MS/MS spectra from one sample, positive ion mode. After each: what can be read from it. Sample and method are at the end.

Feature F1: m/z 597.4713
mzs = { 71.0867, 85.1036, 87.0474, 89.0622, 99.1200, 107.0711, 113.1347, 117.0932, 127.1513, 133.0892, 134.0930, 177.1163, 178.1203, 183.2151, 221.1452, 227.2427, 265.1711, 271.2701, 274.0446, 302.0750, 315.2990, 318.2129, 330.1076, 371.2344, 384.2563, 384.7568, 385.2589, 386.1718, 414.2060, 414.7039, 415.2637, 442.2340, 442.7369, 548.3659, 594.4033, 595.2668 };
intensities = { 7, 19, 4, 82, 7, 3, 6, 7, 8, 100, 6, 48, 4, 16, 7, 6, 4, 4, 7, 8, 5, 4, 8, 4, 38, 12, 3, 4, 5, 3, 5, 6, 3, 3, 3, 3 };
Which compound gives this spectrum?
By mass alone: 117.0932 C6H13O2+, 113.1347 C8H17+, 71.0867 C5H11+. No confident formula. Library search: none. Eluted at 449 s.

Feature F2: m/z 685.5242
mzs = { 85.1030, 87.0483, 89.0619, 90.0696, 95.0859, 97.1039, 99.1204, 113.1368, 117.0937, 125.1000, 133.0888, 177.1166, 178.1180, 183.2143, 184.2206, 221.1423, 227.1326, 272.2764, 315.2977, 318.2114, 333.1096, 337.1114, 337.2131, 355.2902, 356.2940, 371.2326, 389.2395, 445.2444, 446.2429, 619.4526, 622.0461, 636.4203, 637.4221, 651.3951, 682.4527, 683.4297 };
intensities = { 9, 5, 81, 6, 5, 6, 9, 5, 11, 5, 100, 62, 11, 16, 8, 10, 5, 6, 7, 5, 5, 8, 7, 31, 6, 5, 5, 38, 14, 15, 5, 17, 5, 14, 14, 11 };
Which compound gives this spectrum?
By mass alone: 89.0619 C4H9O2+, 85.1030 C6H13+. Often a marker: 89.0619 (polyethylene glycol unit); isomers are possible. No confident formula. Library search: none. Eluted at 455 s.

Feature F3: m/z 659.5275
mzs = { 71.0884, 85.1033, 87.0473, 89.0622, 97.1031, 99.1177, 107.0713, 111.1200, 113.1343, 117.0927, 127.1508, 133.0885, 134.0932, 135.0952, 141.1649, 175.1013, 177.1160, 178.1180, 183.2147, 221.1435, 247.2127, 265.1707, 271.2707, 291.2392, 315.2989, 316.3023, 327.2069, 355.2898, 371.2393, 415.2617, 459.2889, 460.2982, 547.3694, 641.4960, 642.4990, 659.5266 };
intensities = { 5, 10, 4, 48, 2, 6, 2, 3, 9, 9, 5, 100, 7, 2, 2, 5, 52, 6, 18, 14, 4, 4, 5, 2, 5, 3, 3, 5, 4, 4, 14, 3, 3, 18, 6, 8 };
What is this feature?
By mass alone: 113.1343 C8H17+, 99.1177 C7H15+, 85.1033 C6H13+. No confident formula. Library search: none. Eluted at 457 s.

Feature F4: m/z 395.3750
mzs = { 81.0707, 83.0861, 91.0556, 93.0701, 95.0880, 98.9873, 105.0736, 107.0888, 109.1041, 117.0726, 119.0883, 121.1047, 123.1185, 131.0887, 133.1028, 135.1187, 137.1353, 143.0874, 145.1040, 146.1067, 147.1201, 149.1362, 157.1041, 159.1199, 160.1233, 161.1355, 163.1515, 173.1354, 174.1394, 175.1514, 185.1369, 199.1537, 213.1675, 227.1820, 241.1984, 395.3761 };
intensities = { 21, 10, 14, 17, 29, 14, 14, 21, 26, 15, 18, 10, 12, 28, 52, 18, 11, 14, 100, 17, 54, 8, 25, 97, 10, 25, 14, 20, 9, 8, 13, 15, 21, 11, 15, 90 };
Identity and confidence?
By mass alone: 135.1187 C10H15+, 123.1185 C9H15+, 83.0861 C6H11+, 81.0707 C6H9+. No confident formula. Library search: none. Eluted at 469 s.

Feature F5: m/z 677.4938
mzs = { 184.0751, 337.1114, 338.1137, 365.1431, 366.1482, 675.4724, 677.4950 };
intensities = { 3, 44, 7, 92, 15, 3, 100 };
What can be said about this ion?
Tentative composition C38H70NaO8+. Another ion of the same compound would help confirm this. Much of the strong signal is not assigned to this ion. Eluted at 471 s.

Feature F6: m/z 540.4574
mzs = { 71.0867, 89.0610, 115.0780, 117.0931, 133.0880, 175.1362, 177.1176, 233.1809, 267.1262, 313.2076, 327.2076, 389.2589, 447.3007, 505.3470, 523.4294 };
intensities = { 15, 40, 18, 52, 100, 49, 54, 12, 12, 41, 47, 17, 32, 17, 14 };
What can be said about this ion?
Tentative composition C32H62NO5+. This scan alone may not settle the call. Estimated probability 0.65. Eluted at 475 s.
Annotated peaks: m/z 71.0867 C5H11+ | m/z 117.0931 C6H13O2+

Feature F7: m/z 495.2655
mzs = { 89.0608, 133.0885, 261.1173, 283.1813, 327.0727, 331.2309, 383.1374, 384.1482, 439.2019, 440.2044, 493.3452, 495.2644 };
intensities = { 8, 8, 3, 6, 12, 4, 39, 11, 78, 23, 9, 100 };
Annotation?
[M+H]+ of C30H39O4P; best candidate, uncertain: tris(4-tert-butylphenyl) phosphate, CC(C)(C)c1ccc(OP(=O)(Oc2ccc(C(C)(C)C)cc2)Oc2ccc(C(C)(C)C)cc2)cc1. Eluted at 480 s.

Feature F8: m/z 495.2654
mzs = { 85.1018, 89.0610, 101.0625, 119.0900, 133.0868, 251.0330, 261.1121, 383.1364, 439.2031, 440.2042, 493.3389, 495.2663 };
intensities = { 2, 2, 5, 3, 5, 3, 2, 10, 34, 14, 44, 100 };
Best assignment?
Tentative composition C30H40O4P+. This scan alone may not settle the call. Eluted at 485 s.

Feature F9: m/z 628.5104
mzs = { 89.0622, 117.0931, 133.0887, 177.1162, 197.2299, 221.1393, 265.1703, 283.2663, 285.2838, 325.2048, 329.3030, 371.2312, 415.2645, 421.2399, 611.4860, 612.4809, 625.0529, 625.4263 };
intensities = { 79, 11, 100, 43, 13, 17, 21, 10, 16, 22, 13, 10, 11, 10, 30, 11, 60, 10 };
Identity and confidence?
Mass differences fit NH3 to 611.4860. By mass alone: 117.0931 C6H13O2+. No confident formula. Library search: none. Eluted at 485 s.

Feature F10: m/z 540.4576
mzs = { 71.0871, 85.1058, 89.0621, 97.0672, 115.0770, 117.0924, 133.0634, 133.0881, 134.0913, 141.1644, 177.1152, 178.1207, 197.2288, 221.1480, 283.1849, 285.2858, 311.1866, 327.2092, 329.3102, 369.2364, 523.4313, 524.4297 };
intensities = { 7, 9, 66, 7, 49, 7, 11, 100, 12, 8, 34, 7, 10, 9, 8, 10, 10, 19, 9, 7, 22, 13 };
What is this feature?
Tentative composition C32H62NO5+. This scan alone may not settle the call. Estimated probability 0.60. Eluted at 486 s.
Annotated peaks: m/z 71.0871 C5H11+ | m/z 115.0770 C6H11O2+ | m/z 117.0924 C6H13O2+ | m/z 133.0634 C9H9O+ | m/z 141.1644 C10H21+ | m/z 197.2288 C14H29+ | m/z 329.3102 C20H41O3+ | m/z 524.4297 C31H58NO5+ (loss of CH4)

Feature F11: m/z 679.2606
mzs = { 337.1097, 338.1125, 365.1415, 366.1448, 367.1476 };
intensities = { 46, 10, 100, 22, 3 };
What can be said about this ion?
Candidate ion formulas, none certain: C33H43O15+, score 0.41; C31H44NaO15+, score 0.10. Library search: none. Eluted at 505 s.

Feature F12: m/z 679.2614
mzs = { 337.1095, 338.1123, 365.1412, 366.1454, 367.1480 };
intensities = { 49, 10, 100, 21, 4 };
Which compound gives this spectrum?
Candidate ion formulas, none certain: C33H43O15+, score 0.41. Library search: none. Eluted at 507 s.

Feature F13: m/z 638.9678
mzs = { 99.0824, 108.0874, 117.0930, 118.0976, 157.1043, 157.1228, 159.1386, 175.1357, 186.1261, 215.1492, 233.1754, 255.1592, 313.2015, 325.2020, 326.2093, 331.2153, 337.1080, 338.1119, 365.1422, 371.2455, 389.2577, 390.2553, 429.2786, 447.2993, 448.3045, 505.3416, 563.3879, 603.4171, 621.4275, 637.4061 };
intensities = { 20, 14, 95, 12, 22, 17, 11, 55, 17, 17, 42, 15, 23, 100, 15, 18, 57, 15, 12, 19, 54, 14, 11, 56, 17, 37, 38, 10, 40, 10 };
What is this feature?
By mass alone: 117.0930 C6H13O2+, 99.0824 C6H11O+. No confident formula. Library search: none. Eluted at 517 s.

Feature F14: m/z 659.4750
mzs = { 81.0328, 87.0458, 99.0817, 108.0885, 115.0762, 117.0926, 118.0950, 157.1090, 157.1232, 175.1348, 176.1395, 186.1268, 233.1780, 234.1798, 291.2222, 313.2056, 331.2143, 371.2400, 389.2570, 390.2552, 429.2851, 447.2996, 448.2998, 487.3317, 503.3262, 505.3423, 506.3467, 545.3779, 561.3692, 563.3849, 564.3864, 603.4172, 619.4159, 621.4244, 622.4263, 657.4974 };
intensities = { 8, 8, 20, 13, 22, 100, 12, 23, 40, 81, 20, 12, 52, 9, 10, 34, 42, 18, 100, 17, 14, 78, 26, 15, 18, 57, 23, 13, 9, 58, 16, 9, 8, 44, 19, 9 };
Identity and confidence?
By mass alone: 87.0458 C4H7O2+. Candidate ion formulas, none certain: C36H67O10+, score 0.17. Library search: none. Eluted at 530 s.

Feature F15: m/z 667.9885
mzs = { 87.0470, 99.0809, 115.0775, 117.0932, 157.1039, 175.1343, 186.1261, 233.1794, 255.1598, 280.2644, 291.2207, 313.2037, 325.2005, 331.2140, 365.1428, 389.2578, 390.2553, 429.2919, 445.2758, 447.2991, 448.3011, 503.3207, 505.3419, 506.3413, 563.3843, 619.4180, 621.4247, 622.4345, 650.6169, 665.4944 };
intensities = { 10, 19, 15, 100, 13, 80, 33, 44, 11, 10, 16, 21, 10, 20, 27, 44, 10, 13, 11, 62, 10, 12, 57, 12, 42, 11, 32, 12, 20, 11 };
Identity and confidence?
By mass alone: 117.0932 C6H13O2+, 115.0775 C6H11O2+. No confident formula. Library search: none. Eluted at 530 s.

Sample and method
Species: Homo sapiens
Mass spectrometer: maXis
Study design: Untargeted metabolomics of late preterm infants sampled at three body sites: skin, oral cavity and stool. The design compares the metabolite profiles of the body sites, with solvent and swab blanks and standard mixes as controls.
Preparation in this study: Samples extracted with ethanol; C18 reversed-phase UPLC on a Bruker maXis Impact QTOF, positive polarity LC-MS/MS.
Clinical group: healthy late preterm infant
Method: C18 RP-UPLC maXis Impact positive mode
Material: oral cavity swab
